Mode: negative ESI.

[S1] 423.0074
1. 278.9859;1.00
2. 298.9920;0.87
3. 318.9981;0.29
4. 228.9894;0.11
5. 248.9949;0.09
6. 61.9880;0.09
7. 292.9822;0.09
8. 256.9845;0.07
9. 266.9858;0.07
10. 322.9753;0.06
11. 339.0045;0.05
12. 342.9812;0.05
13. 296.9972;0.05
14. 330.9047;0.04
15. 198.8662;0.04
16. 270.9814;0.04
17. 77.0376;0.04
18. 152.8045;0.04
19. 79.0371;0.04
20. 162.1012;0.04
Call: Formula candidates: C15H11N4O7S2- (score 0.23, explains 82%). Observed at 9.3 min. Energy setting: 35.

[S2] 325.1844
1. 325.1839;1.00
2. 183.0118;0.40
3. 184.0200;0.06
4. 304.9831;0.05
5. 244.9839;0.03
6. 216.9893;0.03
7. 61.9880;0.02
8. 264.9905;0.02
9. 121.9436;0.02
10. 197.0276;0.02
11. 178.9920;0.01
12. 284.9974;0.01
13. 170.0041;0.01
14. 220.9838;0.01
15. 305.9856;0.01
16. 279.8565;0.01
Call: Tentatively 4-dodecan-6-ylbenzenesulfonic acid, CCCCCCC(CCCCC)c1ccc(S(=O)(=O)O)cc1 or a related isomer (C18H30O3S, [M-H]-). This scan alone may not settle the call. Observed at 9.3 min. Energy setting: 35.
Peak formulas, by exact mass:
- 183.0118 C8H7O3S-
- 184.0200 C8H8O3S-•
- 325.1839 C18H29O3S- (precursor)
Chance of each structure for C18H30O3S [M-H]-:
- 4-dodecan-3-ylbenzenesulfonic acid, CCCCCCCCCC(CC)c1ccc(S(=O)(=O)O)cc1 30%
- 4-dodecan-2-ylbenzenesulfonic acid, CCCCCCCCCCC(C)c1ccc(S(=O)(=O)O)cc1 8%
- 4-dodecan-6-ylbenzenesulfonic acid, CCCCCCC(CCCCC)c1ccc(S(=O)(=O)O)cc1 3%
- 4-(4,6,8-trimethylnonan-3-yl)benzenesulfonic acid, CCC(c1ccc(S(=O)(=O)O)cc1)C(C)CC(C)CC(C)C 3%
- not listed 56%

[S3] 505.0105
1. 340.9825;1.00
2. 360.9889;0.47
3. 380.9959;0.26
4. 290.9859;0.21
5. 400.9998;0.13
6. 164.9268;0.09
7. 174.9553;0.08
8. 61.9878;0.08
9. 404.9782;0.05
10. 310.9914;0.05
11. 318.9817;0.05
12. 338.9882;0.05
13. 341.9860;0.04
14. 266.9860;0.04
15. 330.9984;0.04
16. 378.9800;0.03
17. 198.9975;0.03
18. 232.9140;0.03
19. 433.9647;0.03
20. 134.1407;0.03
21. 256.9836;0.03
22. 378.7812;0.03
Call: Reads as inorganic or metal-containing ion. Observed at 9.3 min. Energy setting: 35.

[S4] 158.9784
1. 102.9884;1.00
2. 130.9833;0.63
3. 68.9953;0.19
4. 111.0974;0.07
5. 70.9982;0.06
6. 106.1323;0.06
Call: Probably not a sample metabolite as such: magnesium adduct ion, MgC3H3O6-. This scan alone may not settle the call. Observed at 9.3 min. Energy setting: 35.

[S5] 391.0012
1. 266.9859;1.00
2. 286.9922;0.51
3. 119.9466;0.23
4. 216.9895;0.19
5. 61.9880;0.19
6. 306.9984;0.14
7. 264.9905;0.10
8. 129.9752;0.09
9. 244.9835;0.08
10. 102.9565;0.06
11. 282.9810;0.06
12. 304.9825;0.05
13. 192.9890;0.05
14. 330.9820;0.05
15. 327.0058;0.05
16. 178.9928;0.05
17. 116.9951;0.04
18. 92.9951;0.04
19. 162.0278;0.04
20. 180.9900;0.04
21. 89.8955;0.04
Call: Reads as inorganic or metal-containing ion. This scan alone may not settle the call. Observed at 9.3 min. Energy setting: 35.

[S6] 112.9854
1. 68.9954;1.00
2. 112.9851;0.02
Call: [M-H]- of C2HF3O2, probably Trifluoroacetic acid, O=C(O)C(F)(F)F. Class: Carboxylic acids and derivatives. Observed at 9.3 min. Energy setting: 35.
Peak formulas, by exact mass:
- 68.9954 CF3- (loss of CO2)
- 112.9851 C2F3O2- (precursor)
Chance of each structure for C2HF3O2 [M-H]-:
- Trifluoroacetic acid, O=C(O)C(F)(F)F 81%
- not listed 19%

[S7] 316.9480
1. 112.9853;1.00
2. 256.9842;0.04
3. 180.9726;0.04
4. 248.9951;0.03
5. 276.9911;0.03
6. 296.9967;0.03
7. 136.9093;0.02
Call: Reads as inorganic or metal-containing ion. Observed at 9.3 min. Energy setting: 35.

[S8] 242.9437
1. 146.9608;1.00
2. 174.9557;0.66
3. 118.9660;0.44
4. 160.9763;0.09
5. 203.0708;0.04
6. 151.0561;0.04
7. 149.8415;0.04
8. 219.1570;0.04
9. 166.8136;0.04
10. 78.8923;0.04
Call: Reads as inorganic or metal-containing ion. This scan alone may not settle the call. Observed at 9.3 min. Energy setting: 35.

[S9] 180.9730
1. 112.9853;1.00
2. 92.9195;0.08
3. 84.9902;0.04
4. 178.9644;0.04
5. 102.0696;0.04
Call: [M-H+HCOONa]- of C2HF3O2, probably Trifluoroacetic acid, O=C(O)C(F)(F)F. Another ion of the same compound would help confirm this. Observed at 9.3 min. Energy setting: 35.
Peak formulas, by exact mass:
- 84.9902 CF3O- (loss of C2HNaO3)
- 112.9853 C2F3O2- (loss of CHNaO2)

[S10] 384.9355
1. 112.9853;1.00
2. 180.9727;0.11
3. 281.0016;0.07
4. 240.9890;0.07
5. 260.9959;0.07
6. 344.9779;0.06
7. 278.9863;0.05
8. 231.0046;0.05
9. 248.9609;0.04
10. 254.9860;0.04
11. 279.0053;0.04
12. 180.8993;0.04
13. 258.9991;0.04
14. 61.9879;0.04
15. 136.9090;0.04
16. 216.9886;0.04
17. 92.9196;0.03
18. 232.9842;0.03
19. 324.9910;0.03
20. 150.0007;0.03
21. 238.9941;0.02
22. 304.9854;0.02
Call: Probably not a sample metabolite as such: salt cluster ion, C6O6F9Na2-. The spectrum may be mixed. Observed at 9.3 min. Energy setting: 35.

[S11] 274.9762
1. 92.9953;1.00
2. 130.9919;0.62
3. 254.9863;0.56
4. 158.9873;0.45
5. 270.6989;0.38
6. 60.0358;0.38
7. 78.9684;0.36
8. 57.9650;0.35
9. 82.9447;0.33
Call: Reads as inorganic or metal-containing ion. Observed at 9.3 min. Energy setting: 35.

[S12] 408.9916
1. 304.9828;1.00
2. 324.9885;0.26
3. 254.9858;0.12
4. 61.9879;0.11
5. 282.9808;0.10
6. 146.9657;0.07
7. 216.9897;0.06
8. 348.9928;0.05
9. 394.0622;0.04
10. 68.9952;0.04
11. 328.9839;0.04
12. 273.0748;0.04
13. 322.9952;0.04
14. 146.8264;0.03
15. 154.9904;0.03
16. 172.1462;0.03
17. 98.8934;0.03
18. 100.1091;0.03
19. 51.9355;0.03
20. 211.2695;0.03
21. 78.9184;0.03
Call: Reads as inorganic or metal-containing ion. Observed at 9.3 min. Energy setting: 35.

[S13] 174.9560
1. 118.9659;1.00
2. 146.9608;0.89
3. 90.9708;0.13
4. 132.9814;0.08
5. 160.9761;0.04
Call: Probably not a sample metabolite as such: calcium adduct ion, CaC3H3O6-. Observed at 9.3 min. Energy setting: 35.

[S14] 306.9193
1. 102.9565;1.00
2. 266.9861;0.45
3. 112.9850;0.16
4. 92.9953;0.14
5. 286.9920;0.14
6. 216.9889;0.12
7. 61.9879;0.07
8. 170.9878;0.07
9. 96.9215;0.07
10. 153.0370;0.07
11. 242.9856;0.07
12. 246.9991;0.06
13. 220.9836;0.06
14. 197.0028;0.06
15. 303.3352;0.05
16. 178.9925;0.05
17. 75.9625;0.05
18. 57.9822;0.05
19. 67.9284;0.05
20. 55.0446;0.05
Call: Reads as inorganic or metal-containing ion. This scan alone may not settle the call. The spectrum may be mixed. Observed at 9.3 min. Energy setting: 35.

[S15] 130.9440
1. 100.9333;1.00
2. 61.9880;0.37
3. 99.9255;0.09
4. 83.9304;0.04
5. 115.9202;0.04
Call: Reads as inorganic or metal-containing ion. Observed at 9.3 min. Energy setting: 35.

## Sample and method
Organism or sample type: Vibrio cholerae
MS platform: Thermo Fusion Orbitrap
Study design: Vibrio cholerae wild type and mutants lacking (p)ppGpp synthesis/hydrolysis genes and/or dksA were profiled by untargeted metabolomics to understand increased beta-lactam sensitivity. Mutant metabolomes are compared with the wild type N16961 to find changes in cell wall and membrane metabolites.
Method: rp neg
Strain: N16961 background
Material: bacterial cells
Run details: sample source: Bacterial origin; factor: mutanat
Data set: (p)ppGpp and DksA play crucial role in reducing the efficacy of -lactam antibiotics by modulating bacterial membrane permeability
